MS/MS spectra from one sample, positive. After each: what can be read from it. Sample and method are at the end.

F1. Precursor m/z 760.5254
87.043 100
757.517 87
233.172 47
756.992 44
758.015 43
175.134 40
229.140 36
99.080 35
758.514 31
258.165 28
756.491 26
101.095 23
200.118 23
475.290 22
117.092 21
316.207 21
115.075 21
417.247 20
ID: Fragments with one fitting formula: 117.092 C6H13O2+, 87.043 C4H7O2+. No formula scored well. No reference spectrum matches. Elutes at 8.7 min.

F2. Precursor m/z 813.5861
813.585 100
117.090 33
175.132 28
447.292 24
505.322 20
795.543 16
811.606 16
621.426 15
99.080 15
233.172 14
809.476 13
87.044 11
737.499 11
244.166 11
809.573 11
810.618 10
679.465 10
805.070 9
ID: Fragments with one fitting formula: 99.080 C6H11O+, 87.044 C4H7O2+. No formula scored well. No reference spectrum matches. Elutes at 8.7 min.

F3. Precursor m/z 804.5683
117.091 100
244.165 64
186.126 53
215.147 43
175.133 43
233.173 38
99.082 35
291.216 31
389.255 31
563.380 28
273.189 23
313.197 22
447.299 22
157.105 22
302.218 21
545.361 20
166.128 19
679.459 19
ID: Fragments with one fitting formula: 117.091 C6H13O2+. No formula scored well. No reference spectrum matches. Elutes at 8.7 min.

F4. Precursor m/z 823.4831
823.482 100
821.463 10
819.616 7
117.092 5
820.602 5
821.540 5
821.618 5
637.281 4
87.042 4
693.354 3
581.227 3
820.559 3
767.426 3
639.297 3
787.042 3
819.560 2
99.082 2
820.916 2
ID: Ion formula probably C42H72NaO14+. A better scan would help confirm this. Elutes at 8.7 min.

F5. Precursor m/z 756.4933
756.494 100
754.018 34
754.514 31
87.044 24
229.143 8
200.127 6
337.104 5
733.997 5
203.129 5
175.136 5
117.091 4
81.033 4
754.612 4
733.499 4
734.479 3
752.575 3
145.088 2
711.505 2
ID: Fragments with one fitting formula: 117.091 C6H13O2+, 87.044 C4H7O2+. No formula scored well. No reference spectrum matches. Elutes at 8.7 min.

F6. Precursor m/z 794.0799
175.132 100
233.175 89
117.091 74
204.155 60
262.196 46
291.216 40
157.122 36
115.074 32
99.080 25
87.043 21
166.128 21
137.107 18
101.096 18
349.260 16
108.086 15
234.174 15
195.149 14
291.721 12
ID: Fragments with one fitting formula: 157.122 C9H17O2+, 137.107 C8H13N2+, 87.043 C4H7O2+. No formula scored well. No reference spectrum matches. Elutes at 8.8 min.

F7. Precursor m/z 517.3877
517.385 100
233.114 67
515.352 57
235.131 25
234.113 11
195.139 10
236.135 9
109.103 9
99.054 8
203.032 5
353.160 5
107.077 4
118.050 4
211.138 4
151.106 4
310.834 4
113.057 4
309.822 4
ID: Ion formula probably C30H54NaO5+. A better scan would help confirm this. Elutes at 8.8 min.

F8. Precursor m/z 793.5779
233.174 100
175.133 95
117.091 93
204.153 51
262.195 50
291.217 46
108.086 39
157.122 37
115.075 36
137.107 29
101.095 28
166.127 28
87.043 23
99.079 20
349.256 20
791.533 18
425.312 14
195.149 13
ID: Fragments with one fitting formula: 137.107 C8H13N2+, 87.043 C4H7O2+. No formula scored well. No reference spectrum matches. Elutes at 8.8 min.

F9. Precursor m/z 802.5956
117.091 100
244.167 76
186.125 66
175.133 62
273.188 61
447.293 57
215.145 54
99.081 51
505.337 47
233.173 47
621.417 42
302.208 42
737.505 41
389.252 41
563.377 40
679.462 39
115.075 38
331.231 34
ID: Fragments with one fitting formula: 117.091 C6H13O2+, 99.081 C6H11O+. No formula scored well. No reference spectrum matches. Elutes at 8.8 min.

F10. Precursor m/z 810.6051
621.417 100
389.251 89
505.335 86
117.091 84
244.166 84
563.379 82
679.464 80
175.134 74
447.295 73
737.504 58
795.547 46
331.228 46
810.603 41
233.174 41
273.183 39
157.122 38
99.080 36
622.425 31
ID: Fragments with one fitting formula: 117.091 C6H13O2+. No formula scored well. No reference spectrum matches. Elutes at 8.8 min.

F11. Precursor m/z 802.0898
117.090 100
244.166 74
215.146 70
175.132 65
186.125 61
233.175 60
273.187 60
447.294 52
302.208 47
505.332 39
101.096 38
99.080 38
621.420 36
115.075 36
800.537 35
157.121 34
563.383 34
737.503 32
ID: Fragments with one fitting formula: 99.080 C6H11O+. No formula scored well. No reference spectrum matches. Elutes at 8.8 min.

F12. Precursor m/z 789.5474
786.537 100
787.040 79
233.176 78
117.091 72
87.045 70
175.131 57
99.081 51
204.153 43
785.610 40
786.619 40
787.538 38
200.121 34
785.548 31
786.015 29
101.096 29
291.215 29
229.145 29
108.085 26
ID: Fragments with one fitting formula: 101.096 C6H13O+, 99.081 C6H11O+, 87.045 C4H7O2+. No formula scored well. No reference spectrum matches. Elutes at 8.8 min.

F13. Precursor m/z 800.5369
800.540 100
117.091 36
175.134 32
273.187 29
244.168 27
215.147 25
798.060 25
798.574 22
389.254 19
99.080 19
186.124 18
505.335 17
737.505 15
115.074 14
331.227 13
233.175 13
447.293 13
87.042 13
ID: Fragments with one fitting formula: 117.091 C6H13O2+. No formula scored well. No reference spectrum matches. Elutes at 8.8 min.

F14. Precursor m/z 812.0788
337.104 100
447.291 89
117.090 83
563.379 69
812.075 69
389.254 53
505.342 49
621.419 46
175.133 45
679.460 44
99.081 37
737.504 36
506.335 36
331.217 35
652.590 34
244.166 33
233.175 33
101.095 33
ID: Fragments with one fitting formula: 99.081 C6H11O+. No formula scored well. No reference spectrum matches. Elutes at 8.8 min.

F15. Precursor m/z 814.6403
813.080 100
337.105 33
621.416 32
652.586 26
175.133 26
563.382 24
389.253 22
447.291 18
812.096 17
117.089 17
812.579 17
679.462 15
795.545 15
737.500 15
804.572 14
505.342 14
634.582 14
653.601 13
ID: Ion formula probably C46H88NO10+. Elutes at 8.9 min.

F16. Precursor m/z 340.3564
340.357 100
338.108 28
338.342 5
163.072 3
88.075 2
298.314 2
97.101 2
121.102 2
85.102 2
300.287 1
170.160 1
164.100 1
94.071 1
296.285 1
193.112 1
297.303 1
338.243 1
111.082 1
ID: Ion formula probably C22H46NO+. Elutes at 8.9 min.

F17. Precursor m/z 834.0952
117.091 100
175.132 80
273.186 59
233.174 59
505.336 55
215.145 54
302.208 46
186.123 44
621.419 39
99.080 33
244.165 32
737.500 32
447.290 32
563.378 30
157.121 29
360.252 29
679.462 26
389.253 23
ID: Fragments with one fitting formula: 99.080 C6H11O+. No formula scored well. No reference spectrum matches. Elutes at 8.9 min.

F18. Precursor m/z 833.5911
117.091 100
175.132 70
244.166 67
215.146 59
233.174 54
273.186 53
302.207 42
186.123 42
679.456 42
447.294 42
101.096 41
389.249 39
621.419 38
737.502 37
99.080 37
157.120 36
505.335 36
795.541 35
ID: Fragments with one fitting formula: 101.096 C6H13O+. No formula scored well. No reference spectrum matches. Elutes at 8.9 min.

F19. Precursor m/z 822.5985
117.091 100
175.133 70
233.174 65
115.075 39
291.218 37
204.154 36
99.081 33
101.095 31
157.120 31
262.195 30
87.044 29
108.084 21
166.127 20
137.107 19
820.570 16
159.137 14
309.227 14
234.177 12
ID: Fragments with one fitting formula: 137.107 C8H13N2+, 117.091 C6H13O2+, 99.081 C6H11O+, 87.044 C4H7O2+. No formula scored well. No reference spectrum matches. Elutes at 9.0 min.

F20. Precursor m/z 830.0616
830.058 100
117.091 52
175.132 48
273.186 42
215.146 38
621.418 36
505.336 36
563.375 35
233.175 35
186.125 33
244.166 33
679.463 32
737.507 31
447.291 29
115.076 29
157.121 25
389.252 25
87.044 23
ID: Fragments with one fitting formula: 117.091 C6H13O2+, 115.076 C6H11O2+, 87.044 C4H7O2+. No formula scored well. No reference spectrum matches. Elutes at 9.0 min.

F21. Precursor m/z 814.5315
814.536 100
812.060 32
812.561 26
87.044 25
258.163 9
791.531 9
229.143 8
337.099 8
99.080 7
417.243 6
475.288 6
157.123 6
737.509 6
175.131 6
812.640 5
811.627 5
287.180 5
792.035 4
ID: Fragments with one fitting formula: 157.123 C9H17O2+, 87.044 C4H7O2+. No formula scored well. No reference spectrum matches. Elutes at 9.0 min.

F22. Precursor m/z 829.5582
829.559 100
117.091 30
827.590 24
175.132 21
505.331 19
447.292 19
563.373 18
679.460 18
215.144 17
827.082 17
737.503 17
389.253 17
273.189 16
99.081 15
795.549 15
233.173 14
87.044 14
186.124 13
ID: Fragments with one fitting formula: 99.081 C6H11O+, 87.044 C4H7O2+. No formula scored well. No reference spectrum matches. Elutes at 9.0 min.

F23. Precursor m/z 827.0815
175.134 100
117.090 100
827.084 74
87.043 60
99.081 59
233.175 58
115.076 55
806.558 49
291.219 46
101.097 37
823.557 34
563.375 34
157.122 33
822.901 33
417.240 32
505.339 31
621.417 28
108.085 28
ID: Fragments with one fitting formula: 115.076 C6H11O2+, 101.097 C6H13O+, 99.081 C6H11O+, 87.043 C4H7O2+. No formula scored well. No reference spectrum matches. Elutes at 9.0 min.

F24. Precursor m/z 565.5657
565.567 100 C36H73N2O2+ precursor
282.279 61 C18H36NO+
310.311 55 C20H40NO+
283.284 13
327.337 13 C20H43N2O+
299.306 13 C18H39N2O+
309.327 13 C20H41N2+
311.314 13
281.294 12 C18H37N2+
328.340 4
300.309 2
284.285 2
312.318 1
563.417 1
ID: Likely N-[2-(hexadecanoylamino)ethyl]octadecanamide, CCCCCCCCCCCCCCCCCC(=O)NCCNC(=O)CCCCCCCCCCCCCCC or a close isomer (C36H72N2O2, [M+H]+). (p = 0.73). Elutes at 9.1 min.
Ranked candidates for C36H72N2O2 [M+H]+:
- N-[2-(hexadecanoylamino)ethyl]octadecanamide, CCCCCCCCCCCCCCCCCC(=O)NCCNC(=O)CCCCCCCCCCCCCCC (0.73)
- none of these (0.27)

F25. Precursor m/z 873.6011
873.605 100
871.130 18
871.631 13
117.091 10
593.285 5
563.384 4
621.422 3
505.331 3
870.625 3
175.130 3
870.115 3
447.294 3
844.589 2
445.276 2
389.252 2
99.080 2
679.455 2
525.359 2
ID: Fragments with one fitting formula: 117.091 C6H13O2+, 99.080 C6H11O+. No formula scored well. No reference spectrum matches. Elutes at 9.1 min.

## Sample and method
Organism: Homo sapiens
MS platform: maXis
Preparation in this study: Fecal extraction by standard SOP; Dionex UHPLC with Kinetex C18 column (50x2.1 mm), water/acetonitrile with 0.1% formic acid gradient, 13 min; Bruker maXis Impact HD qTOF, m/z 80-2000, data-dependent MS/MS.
Material: feces
Dataset: Danone fermentation study
Accession: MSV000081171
